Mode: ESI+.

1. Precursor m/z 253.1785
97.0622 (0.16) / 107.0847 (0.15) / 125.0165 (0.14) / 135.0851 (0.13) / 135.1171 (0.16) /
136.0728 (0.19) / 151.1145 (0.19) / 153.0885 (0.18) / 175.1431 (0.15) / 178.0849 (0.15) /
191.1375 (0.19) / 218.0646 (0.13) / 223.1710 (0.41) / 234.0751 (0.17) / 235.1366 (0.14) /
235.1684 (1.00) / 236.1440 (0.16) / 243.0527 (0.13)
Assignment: Ion formula C15H25O3+; adduct and structure open. Observed at 2.8 min.

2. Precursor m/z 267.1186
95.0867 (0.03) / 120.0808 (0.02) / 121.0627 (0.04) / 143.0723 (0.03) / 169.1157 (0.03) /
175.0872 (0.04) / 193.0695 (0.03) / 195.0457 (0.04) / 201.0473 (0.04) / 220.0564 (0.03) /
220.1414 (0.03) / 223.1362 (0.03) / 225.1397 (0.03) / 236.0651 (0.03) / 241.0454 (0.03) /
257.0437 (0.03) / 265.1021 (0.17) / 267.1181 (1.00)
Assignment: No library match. No confident formula. Losses from the precursor: C6H10O4 to 121.0627. By mass alone: 120.0808 C8H10N+. Observed at 2.9 min.

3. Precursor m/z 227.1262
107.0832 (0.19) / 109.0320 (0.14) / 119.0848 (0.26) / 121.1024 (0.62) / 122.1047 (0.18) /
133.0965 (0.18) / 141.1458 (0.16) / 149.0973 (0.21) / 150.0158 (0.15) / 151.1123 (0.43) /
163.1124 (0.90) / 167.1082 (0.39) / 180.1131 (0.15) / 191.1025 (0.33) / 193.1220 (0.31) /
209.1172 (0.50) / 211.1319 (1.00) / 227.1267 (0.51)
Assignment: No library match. No confident formula. By mass alone: 151.1123 C10H15O+. Observed at 2.9 min.

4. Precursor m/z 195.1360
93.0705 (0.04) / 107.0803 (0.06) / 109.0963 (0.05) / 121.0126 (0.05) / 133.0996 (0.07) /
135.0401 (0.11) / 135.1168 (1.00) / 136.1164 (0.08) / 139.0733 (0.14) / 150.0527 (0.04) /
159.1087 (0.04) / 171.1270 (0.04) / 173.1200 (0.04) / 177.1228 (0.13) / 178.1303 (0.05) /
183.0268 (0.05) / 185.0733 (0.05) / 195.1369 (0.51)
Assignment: Ion formula probably C12H19O2+. A better scan would help confirm this. Observed at 2.9 min.
Assigned peaks: 195.1369 C12H19O2+ precursor | 139.0733 C8H11O2+ (C4H8 lost) | 135.1168 C10H15+ (C2H4O2 lost) | 133.0996 C10H13+ (C2H6O2 lost) | 93.0705 C7H9+
Candidates for C12H18O2 [M+H]+, with the chance of each: C=C(C)C1CC=C(C)C(OC(C)=O)C1 (18%) | 3,4,4a,5,6,7,7a,8,9,10-decahydrocyclopenta[i]chromen-2-one, O=C1CCC2CCCC3CCCC32O1 (4%) | p-Mentha-1(7),5-dien-2-ol acetate, C=C1C=CC(C(C)C)CC1OC(C)=O (4%) | not listed (74%)

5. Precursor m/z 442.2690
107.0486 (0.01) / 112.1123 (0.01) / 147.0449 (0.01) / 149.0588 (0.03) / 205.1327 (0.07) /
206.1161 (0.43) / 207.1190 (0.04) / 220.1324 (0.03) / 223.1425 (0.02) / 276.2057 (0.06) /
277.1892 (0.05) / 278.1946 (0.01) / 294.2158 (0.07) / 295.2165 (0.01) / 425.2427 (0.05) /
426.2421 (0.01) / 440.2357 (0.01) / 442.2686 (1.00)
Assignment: C25H36N3O4+; most likely C25H35N3O4 as [M+H]+. No structure assigned. Class: Phenols. Observed at 2.9 min.
Assigned peaks: 442.2686 C25H36N3O4+ precursor | 425.2427 C25H33N2O4+ (NH3 lost) | 294.2158 C16H28N3O2+ | 277.1892 C16H25N2O2+ | 276.2057 C16H26N3O+ | 223.1425 C12H19N2O2+ | 220.1324 C13H18NO2+ | 206.1161 C12H16NO2+ | 205.1327 C12H17N2O+ | 149.0588 C9H9O2+
Candidates for C25H35N3O4 [M+H]+, with the chance of each: NCCCCN(CCCNC(=O)CCc1ccc(O)cc1)C(=O)CCc1ccc(O)cc1 (in silico) (11%) | O=C(CCc1ccc(O)cc1)NCCCCNCCCNC(=O)CCc1ccc(O)cc1 (in silico) (5%) | not listed (84%)

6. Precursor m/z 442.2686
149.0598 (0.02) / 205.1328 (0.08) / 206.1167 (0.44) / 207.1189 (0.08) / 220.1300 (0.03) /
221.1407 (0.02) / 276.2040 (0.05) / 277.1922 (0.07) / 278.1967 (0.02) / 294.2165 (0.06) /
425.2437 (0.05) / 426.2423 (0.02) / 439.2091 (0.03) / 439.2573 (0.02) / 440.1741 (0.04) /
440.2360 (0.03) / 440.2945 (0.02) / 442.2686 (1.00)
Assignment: C25H36N3O4+; most likely C25H35N3O4 as [M+H]+. No structure assigned. Observed at 2.9 min.
Assigned peaks: 442.2686 C25H36N3O4+ precursor | 425.2437 C25H33N2O4+ (NH3 lost) | 294.2165 C16H28N3O2+ | 276.2040 C16H26N3O+ | 206.1167 C12H16NO2+ | 205.1328 C12H17N2O+ | 149.0598 C9H9O2+
Candidates for C25H35N3O4 [M+H]+, with the chance of each: NCCCCN(CCCNC(=O)CCc1ccc(O)cc1)C(=O)CCc1ccc(O)cc1 (in silico) (11%) | O=C(CCc1ccc(O)cc1)NCCCCNCCCNC(=O)CCc1ccc(O)cc1 (in silico) (5%) | not listed (84%)

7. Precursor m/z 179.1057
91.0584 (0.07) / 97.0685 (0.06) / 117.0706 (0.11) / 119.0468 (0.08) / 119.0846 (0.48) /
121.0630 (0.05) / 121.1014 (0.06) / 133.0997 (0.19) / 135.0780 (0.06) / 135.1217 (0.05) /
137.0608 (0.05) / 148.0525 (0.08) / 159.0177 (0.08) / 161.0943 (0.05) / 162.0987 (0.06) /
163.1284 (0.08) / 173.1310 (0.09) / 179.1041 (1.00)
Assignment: C11H15O2+; most likely C11H14O2 as [M+H]+. No structure assigned. Observed at 2.9 min.
Assigned peaks: 179.1041 C11H15O2+ precursor | 161.0943 C11H13O+ (H2O lost) | 133.0997 C10H13+ (CH2O2 lost) | 121.1014 C9H13+ (C2H2O2 lost) | 121.0630 C8H9O+ (C3H6O lost) | 119.0846 C9H11+ (C2H4O2 lost) | 117.0706 C9H9+ (C2H6O2 lost)

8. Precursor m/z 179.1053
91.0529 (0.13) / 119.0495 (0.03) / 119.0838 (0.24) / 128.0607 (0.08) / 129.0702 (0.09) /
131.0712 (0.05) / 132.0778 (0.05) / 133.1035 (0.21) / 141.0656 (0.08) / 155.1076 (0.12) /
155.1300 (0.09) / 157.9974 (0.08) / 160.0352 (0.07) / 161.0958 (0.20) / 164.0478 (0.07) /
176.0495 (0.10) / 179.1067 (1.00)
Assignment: C11H15O2+; most likely C11H14O2 as [M+H]+. No structure assigned. Observed at 2.9 min.

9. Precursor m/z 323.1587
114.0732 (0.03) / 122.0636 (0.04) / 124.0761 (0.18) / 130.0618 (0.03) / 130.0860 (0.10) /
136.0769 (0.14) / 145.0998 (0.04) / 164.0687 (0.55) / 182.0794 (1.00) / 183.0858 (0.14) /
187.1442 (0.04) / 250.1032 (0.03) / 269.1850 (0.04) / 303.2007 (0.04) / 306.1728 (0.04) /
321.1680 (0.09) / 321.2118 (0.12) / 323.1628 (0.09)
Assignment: Ion formula probably C16H23N2O5+. Observed at 3.0 min.
Assigned peaks: 187.1442 C9H19N2O2+ | 182.0794 C9H12NO3+ | 164.0687 C9H10NO2+ | 130.0860 C6H12NO2+ | 124.0761 C7H10NO+

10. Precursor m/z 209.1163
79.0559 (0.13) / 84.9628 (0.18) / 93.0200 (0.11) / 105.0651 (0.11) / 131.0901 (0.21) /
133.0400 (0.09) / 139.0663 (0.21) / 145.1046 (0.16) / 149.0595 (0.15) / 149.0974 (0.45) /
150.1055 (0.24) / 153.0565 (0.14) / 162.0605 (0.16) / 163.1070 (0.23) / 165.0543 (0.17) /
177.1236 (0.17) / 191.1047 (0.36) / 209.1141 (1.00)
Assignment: Ion formula probably C12H17O3+. Observed at 3.0 min.

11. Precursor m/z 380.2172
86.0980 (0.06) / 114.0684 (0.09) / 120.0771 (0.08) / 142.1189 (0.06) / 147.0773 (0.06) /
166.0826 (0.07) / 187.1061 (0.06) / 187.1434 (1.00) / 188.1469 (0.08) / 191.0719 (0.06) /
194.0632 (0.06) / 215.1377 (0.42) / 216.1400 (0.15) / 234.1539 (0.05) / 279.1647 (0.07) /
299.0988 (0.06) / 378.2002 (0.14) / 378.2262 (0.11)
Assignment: Ion formula probably C19H30N3O5+. Observed at 3.0 min.
Assigned peaks: 215.1377 C10H19N2O3+ | 187.1434 C9H19N2O2+ | 187.1061 C8H15N2O3+ | 120.0771 C3H10N3O2+
Candidates for C19H29N3O5 [M+H]+, with the chance of each: Thr-Ile-Phe, CCC(C)C(NC(=O)C(N)C(C)O)C(=O)NC(Cc1ccccc1)C(=O)O (18%) | Thr-Leu-Phe, CC(C)CC(NC(=O)C(N)C(C)O)C(=O)NC(Cc1ccccc1)C(=O)O (13%) | not listed (69%)

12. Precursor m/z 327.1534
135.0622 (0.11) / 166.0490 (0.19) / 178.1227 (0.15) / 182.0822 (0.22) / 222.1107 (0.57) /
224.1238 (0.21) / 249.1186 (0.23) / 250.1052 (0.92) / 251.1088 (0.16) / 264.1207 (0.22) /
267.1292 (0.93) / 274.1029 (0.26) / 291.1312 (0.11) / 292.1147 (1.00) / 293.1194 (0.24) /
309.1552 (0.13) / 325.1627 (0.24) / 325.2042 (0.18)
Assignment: Ion formula probably C15H23N2O6+. Observed at 3.0 min.
Assigned peaks: 292.1147 C15H18NO5+ (H2O + NH3 lost) | 291.1312 C15H19N2O4+ (2 H2O lost) | 264.1207 C14H18NO4+ (CH5NO2 lost) | 250.1052 C13H16NO4+ (C2H7NO2 lost) | 222.1107 C12H16NO3+ | 178.1227 C11H16NO+ | 166.0490 C8H8NO3+

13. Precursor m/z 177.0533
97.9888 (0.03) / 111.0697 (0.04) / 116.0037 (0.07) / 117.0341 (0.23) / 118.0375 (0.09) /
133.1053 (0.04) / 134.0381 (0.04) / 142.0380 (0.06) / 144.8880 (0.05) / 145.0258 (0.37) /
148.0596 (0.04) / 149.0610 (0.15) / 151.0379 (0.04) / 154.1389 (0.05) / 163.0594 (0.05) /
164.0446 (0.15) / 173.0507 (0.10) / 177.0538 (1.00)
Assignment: C10H9O3+; most likely C10H8O3 as [M+H]+. No structure assigned. Observed at 3.0 min.

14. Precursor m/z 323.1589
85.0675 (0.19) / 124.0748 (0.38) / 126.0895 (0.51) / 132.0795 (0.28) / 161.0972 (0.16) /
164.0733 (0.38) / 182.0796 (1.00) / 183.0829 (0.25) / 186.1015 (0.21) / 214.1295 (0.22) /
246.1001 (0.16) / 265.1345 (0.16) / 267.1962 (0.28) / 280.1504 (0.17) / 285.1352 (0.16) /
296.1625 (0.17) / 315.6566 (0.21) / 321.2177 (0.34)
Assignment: Ion formula probably C16H23N2O5+. A better scan would help confirm this. Observed at 3.0 min.

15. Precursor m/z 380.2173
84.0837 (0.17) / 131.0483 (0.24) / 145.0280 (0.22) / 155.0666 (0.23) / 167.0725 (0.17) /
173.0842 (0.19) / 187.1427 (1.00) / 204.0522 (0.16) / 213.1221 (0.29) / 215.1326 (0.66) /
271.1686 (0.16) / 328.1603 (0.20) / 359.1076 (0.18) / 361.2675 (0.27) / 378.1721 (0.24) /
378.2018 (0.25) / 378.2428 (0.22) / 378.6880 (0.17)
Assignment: Ion formula probably C19H30N3O5+. A better scan would help confirm this. Observed at 3.0 min.

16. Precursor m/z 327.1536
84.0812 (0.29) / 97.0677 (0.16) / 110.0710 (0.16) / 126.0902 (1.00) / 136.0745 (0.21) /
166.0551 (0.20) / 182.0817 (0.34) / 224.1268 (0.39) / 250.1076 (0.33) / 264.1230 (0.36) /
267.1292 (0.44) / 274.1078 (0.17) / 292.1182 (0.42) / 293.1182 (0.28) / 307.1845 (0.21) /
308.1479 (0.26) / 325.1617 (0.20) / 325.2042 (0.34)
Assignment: Ion formula C15H23N2O6+; adduct and structure open. A better scan would help confirm this. Observed at 3.1 min.
Assigned peaks: 292.1182 C15H18NO5+ (H2O + NH3 lost) | 274.1078 C15H16NO4+ (2 H2O + NH3 lost) | 264.1230 C14H18NO4+ (CH5NO2 lost) | 250.1076 C13H16NO4+ (C2H7NO2 lost) | 224.1268 C12H18NO3+ | 182.0817 C9H12NO3+ | 136.0745 C8H10NO+ | 126.0902 C7H12NO+ | 84.0812 C5H10N+

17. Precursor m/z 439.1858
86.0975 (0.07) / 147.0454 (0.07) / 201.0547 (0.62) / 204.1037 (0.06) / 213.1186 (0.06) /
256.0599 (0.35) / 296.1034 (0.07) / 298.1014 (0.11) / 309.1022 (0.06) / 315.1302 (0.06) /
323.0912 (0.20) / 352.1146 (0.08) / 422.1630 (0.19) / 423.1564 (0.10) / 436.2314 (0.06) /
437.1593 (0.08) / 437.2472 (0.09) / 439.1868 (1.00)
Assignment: Ion formula probably C24H27N2O6+. A better scan would help confirm this. Observed at 3.1 min.
Assigned peaks: 439.1868 C24H27N2O6+ precursor | 423.1564 C23H23N2O6+ (CH4 lost) | 352.1146 C20H18NO5+ (C4H9NO lost) | 323.0912 C19H15O5+ | 315.1302 C17H19N2O4+ | 309.1022 C21H13N2O+ | 256.0599 C14H10NO4+ | 201.0547 C12H9O3+ | 86.0975 C5H12N+

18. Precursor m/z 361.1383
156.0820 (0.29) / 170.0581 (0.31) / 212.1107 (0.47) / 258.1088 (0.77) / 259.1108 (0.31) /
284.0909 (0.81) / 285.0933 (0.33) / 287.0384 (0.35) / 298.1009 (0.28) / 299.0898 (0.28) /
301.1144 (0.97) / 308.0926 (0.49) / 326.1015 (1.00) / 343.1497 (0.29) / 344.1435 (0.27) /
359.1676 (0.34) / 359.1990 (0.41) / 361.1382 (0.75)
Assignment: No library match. No confident formula. Losses from the precursor: H2O + NH3 to 326.1015. Observed at 3.1 min.

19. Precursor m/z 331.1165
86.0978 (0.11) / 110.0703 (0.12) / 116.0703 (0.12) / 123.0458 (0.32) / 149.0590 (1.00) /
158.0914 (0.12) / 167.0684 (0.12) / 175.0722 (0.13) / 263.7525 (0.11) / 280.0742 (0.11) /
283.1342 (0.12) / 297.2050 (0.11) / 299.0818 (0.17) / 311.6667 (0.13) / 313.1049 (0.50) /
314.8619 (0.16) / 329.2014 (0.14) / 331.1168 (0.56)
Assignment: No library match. No confident formula. Losses from the precursor: H2O to 313.1049. By mass alone: 116.0703 C5H10NO2+. Observed at 3.1 min.

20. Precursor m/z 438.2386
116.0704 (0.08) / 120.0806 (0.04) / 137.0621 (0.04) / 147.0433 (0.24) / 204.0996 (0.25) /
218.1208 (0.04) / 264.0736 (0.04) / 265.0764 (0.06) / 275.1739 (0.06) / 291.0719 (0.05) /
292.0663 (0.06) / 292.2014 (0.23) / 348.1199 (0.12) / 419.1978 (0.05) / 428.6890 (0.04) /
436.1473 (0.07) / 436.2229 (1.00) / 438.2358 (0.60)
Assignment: Ion formula probably C25H32N3O4+. Observed at 3.2 min.

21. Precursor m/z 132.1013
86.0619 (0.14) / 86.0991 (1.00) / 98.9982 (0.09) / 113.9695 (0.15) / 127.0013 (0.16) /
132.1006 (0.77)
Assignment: Ion formula C6H14NO2+; adduct and structure open. Observed at 3.2 min.

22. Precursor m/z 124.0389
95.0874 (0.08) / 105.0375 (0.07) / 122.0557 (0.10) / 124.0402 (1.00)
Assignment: Ion formula probably C6H6NO2+. Observed at 3.2 min.

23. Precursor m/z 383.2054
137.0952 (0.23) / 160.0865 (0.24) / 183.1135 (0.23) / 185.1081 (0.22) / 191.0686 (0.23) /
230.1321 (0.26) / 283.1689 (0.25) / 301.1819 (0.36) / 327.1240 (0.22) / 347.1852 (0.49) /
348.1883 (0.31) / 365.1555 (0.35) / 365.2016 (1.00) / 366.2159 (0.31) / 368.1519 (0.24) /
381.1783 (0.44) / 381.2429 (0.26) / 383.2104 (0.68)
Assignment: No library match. No confident formula. Losses from the precursor: 2 H2O to 347.1852. Observed at 3.2 min.

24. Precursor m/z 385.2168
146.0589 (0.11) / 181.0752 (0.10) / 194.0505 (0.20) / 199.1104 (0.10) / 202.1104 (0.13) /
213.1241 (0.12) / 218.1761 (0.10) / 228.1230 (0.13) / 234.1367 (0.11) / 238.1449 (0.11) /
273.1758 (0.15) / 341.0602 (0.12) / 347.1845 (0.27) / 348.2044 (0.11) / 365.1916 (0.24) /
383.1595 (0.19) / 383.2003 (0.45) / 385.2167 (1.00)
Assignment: Ion formula probably C20H33O7+. This ion alone may not settle the call. Some main peaks are unassigned, so the spectrum may be mixed. Observed at 3.3 min.

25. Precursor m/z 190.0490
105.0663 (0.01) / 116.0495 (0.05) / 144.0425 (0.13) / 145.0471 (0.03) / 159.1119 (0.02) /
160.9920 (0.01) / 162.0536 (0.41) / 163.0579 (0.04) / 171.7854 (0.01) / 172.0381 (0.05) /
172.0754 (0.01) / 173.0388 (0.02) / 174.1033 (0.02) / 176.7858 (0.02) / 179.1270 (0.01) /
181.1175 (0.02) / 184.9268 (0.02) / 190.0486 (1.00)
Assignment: [M+H]+ of C10H7NO3; best candidate, uncertain: Kynurenic acid, O=C(O)c1cc(=O)c2ccccc2[nH]1. A better scan would help confirm this. Observed at 3.3 min.
Assigned peaks: 190.0486 C10H8NO3+ precursor | 172.0381 C10H6NO2+ (H2O lost) | 162.0536 C9H8NO2+ (CO lost) | 144.0425 C9H6NO+ (CH2O2 lost) | 116.0495 C8H6N+ (C2H2O3 lost)
Candidates for C10H7NO3 [M+H]+, with the chance of each: Kynurenic acid, O=C(O)c1cc(=O)c2ccccc2[nH]1 (52%) | 8-hydroxy-2-quinolinecarboxylic acid, O=C(O)c1ccc2cccc(O)c2n1 (9%) | not listed (39%)

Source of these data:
Source: Mus musculus
Instrument: maXis
Method: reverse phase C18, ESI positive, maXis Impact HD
Time: 2 months
Material: feces
Strain: C57Bl/6
Extract: ethanol-water (9:1)
Antibiotics: none
Treatment: normal chow diet
Study: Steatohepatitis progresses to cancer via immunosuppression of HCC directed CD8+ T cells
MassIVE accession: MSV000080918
